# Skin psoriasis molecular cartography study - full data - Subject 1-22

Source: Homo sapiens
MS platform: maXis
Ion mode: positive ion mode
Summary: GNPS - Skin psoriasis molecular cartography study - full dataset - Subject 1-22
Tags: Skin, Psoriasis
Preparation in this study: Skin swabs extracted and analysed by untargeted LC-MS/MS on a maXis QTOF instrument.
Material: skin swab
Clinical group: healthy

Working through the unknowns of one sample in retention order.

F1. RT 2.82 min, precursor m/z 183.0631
123.0434   579 (C7H7O2+ (H5NaO2 lost)) | 137.0606   120 | 155.0665   89 (C6H12NaO3+ (CO lost)) | 155.9312   50 | 159.9694   125 | 165.0851   106 | 170.0504   104 | 183.0632   999 (C7H12NaO4+ (precursor))
Result: Ion formula probably C7H12NaO4+.
Possible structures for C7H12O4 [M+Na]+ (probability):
  1,3-Diacetoxypropane, CC(=O)OCCCOC(C)=O: 0.13
  something else: 0.87

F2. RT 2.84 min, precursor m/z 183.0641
95.0488   386 (C6H7O+ (C3H4O3 lost)) | 101.9475   62 | 123.0436   450 (C7H7O2+ (C2H4O2 lost)) | 141.9575   145 | 142.9632   51 | 155.0701   507 (C8H11O3+ (CO lost)) | 159.9695   165 | 166.0932   57 | 167.0289   76 | 183.0638   999 (C9H11O4+ (precursor))
Result: [M+H]+ of C9H10O4, probably Syringaldehyde, COc1cc(C=O)cc(OC)c1O. Likely class: Phenols.
Possible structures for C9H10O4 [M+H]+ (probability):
  Syringaldehyde, COc1cc(C=O)cc(OC)c1O: 0.79
  something else: 0.21

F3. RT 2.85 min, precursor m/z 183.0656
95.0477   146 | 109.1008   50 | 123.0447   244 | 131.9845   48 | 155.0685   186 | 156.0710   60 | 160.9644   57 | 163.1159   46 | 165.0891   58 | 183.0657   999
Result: Composition C9H11O4+; not identified further. This scan alone may not settle the call.

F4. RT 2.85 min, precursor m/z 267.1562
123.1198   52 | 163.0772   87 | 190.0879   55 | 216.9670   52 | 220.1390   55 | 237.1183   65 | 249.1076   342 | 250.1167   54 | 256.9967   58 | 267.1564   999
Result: Ion formula probably C13H24NaO4+. This scan alone may not settle the call.

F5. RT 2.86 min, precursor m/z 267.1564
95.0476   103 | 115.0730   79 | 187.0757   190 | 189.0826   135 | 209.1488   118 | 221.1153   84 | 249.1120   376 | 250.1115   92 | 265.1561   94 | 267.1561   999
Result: Ion formula probably C13H24NaO4+. This scan alone may not settle the call.

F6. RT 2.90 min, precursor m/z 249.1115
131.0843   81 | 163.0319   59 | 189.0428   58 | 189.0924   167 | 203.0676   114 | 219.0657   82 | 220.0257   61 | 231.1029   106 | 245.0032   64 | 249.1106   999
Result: Composition C14H17O4+; not identified further.

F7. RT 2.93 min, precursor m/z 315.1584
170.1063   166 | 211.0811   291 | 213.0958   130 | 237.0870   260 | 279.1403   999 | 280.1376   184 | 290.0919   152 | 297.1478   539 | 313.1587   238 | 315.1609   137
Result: Likely formula C19H22O4 ([M+H]+, ion C19H23O4+).

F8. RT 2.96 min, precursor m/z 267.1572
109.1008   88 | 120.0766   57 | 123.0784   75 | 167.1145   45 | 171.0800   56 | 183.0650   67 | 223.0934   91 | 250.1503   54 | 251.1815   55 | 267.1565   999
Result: Ion formula probably C15H23O4+. This scan alone may not settle the call.

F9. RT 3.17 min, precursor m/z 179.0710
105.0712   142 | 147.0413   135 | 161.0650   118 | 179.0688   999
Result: Ion formula probably C10H11O3+. This scan alone may not settle the call.

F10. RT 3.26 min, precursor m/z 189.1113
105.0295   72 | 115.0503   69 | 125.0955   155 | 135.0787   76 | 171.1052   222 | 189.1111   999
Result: Likely formula C9H16O4 ([M+H]+, ion C9H17O4+).

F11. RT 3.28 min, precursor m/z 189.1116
97.1006   258 (C7H13+ (C2H4O4 lost)) | 171.1017   368 (C9H15O3+ (H2O lost)) | 189.1113   999 (C9H17O4+ (precursor))
Result: Likely formula C9H16O4 ([M+H]+, ion C9H17O4+).
Possible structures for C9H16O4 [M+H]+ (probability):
  Azelaic acid, O=C(O)CCCCCCCC(=O)O: 0.11
  something else: 0.89

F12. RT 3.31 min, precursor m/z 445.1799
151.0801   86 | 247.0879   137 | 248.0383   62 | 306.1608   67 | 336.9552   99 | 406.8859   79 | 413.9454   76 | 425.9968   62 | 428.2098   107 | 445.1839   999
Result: Ion formula probably C22H30NaO8+. This scan alone may not settle the call.

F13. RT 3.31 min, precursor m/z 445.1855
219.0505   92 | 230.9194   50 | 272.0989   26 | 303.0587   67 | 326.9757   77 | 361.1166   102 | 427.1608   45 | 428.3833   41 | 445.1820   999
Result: Ion formula probably C22H30NaO8+. This scan alone may not settle the call.

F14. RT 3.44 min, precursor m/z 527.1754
181.0494   999 (C9H9O4+) | 182.0509   110 | 185.0822   174 | 199.0576   56 | 241.0667   70 | 325.0867   83 | 326.0969   41 | 343.0999   72 (C15H19O9+)
Result: Likely formula C24H30O13 ([M+H]+, ion C24H31O13+). This scan alone may not settle the call.
Possible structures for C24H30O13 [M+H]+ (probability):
  COc1cc(C(=O)OCC2OC(Oc3cc(OC)c(OC)c(OC)c3)C(O)C(O)C2O)cc(OC)c1O: 0.16
  something else: 0.84

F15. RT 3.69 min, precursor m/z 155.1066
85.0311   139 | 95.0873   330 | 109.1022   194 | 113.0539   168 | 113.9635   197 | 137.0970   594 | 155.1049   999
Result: Losses from the precursor: H2O to 137.0970, CH2O2 to 109.1022. By mass alone: 137.0970 C9H13O+, 109.1022 C8H13+.

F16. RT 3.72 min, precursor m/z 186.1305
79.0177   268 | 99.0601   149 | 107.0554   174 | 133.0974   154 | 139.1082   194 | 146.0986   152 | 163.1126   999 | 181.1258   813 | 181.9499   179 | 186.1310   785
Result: No annotation.

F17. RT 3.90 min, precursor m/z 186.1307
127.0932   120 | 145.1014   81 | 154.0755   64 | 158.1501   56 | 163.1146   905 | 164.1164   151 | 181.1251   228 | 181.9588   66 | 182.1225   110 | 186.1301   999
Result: Unknown.

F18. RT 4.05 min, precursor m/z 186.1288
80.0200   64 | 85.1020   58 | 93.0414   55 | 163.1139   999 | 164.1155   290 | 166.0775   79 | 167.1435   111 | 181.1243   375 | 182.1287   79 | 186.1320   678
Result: Not annotated.

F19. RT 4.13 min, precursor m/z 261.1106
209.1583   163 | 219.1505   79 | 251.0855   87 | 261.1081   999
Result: Ion formula probably C13H18NaO4+. This scan alone may not settle the call.

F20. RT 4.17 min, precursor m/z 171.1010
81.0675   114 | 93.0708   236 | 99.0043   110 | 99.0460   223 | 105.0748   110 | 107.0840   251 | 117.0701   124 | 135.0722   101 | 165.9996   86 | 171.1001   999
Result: Likely formula C9H14O3 ([M+H]+, ion C9H15O3+).

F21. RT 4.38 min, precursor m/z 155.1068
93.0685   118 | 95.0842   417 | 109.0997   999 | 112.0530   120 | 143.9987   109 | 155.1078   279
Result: Composition C9H15O2+; not identified further. This scan alone may not settle the call.

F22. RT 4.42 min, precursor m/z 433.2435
189.1129   179 (C9H17O4+) | 198.8802   159 | 208.1016   145 | 227.1292   778 (C12H19O4+) | 241.0694   176 | 245.1394   999 (C12H21O5+) | 251.0852   142 | 321.1208   185 | 398.2382   139 | 415.2374   389
Result: Ion formula probably C21H37O9+.

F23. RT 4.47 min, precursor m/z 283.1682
107.0487   407 (C7H7O+) | 108.0522   57 | 133.0643   87 (C9H9O+) | 163.0733   82 | 185.1305   52 | 189.1267   324 (C13H17O+ (C6H6O lost)) | 190.1346   53 (C13H18O+•) | 195.1800   52 | 265.1078   52 | 283.1683   999 (C19H23O2+ (precursor))
Result: Likely formula C19H22O2 ([M+H]+, ion C19H23O2+). This scan alone may not settle the call.

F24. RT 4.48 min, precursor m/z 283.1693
107.0493   999 (C7H7O+) | 133.0658   112 (C9H9O+) | 181.1579   86 | 189.1261   273 (C13H17O+ (C6H6O lost)) | 190.1268   169 | 192.1634   129 | 193.1929   79 | 223.0691   124 | 247.1708   76 | 283.1689   919 (C19H23O2+ (precursor))
Result: Likely formula C19H22O2 ([M+H]+, ion C19H23O2+). This scan alone may not settle the call.

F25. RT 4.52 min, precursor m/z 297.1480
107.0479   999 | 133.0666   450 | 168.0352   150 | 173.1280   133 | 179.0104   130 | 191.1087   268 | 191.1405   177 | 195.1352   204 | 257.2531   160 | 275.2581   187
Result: Likely formula C19H20O3 ([M+H]+, ion C19H21O3+). Much of the strong signal is not assigned to this ion.

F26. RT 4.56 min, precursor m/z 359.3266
109.1000   43 (C8H13+) | 119.0490   58 (C8H7O+) | 202.1101   48 | 219.0649   64 | 240.2308   999 (C15H30NO+) | 241.2336   222 | 255.1723   62 | 320.8602   43 | 357.0510   55 | 359.3247   997 (C20H43N2O3+ (precursor))
Result: [M]+ of C20H43N2O3; a weak lead is CCCCCCCCCCCC(=O)NCCC[N+](C)(C)CC(O)CO or something close to it. This scan alone may not settle the call.
Possible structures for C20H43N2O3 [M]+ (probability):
  CCCCCCCCCCCC(=O)NCCC[N+](C)(C)CC(O)CO: 0.69
  something else: 0.31

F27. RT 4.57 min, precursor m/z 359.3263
240.2314   999 (C15H30NO+) | 241.2357   169 | 359.3262   767 (C20H43N2O3+ (precursor))
Result: [M]+ of C20H43N2O3; probably CCCCCCCCCCCC(=O)NCCC[N+](C)(C)CC(O)CO or a near isomer. This scan alone may not settle the call.
Possible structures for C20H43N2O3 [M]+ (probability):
  CCCCCCCCCCCC(=O)NCCC[N+](C)(C)CC(O)CO: 0.71
  something else: 0.29

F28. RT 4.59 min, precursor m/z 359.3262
240.2329   999 (C15H30NO+) | 241.2359   102 | 359.3239   415 (C20H43N2O3+ (precursor))
Result: Ion formula probably C20H43N2O3+. This scan alone may not settle the call.

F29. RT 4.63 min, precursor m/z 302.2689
137.0589   138 | 226.2211   119 | 250.2290   213 | 265.2351   100 | 266.2484   999 (C17H32NO+ (2 H2O lost)) | 267.2469   103 | 268.2424   115 | 284.2531   186 | 285.2580   217 | 302.2674   454 (C17H36NO3+ (precursor))
Result: Ion formula probably C17H36NO3+. This scan alone may not settle the call.
Possible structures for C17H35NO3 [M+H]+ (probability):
  2-dodecyl-5-(hydroxymethyl)pyrrolidine-3,4-diol, CCCCCCCCCCCCC1NC(CO)C(O)C1O: 0.04
  2-(hydroxymethyl)-6-undecylpiperidine-3,4-diol, CCCCCCCCCCCC1CC(O)C(O)C(CO)N1: 0.04
  2-dodecylpiperidine-3,4,5-triol, CCCCCCCCCCCCC1NCC(O)C(O)C1O: 0.04
  2-(1-hydroxytridecyl)pyrrolidine-3,4-diol, CCCCCCCCCCCCC(O)C1NCC(O)C1O: 0.03
  something else: 0.85

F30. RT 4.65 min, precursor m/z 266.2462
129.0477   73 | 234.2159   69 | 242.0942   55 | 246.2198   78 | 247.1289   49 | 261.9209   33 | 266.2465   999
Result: Composition C17H32NO+; not identified further. This scan alone may not settle the call.

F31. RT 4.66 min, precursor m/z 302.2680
96.0832   83 | 183.1783   103 | 236.2373   165 (C16H30N+ (CH6O3 lost)) | 248.2392   61 | 249.2150   69 | 264.2260   141 | 266.2475   999 (C17H32NO+ (2 H2O lost)) | 267.2518   215 | 284.2543   146 | 302.2652   148 (C17H36NO3+ (precursor))
Result: Ion formula probably C17H36NO3+. This scan alone may not settle the call.

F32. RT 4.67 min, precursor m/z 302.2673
183.1752   183 (C12H23O+) | 184.1810   84 | 200.2057   109 | 236.2363   405 (C16H30N+ (CH6O3 lost)) | 248.2372   145 (C17H30N+ (3 H2O lost)) | 264.2242   172 | 266.2463   999 (C17H32NO+ (2 H2O lost)) | 267.2557   210 | 284.2600   186 (C17H34NO2+ (H2O lost)) | 302.2677   173 (C17H36NO3+ (precursor))
Result: Tentatively the lipid SPB 17:1;O3 (C17H35NO3, [M+H]+).

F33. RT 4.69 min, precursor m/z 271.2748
111.1231   51 | 115.0661   52 | 219.0419   35 | 240.2316   758 (C15H30NO+ (CH5N lost)) | 241.2409   235 | 252.1935   35 | 252.2320   49 | 253.1790   43 | 254.2446   137 | 271.2743   999 (C16H35N2O+ (precursor))
Result: [M+H]+ of C16H34N2O; a weak lead is putrescine-C12:0, CCCCCCCCCCCC(=O)NCCCCN or something close to it. This scan alone may not settle the call.

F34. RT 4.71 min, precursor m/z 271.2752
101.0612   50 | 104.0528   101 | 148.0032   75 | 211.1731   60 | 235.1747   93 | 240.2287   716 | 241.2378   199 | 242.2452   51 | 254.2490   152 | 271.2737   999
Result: Ion formula probably C16H35N2O+. This scan alone may not settle the call.
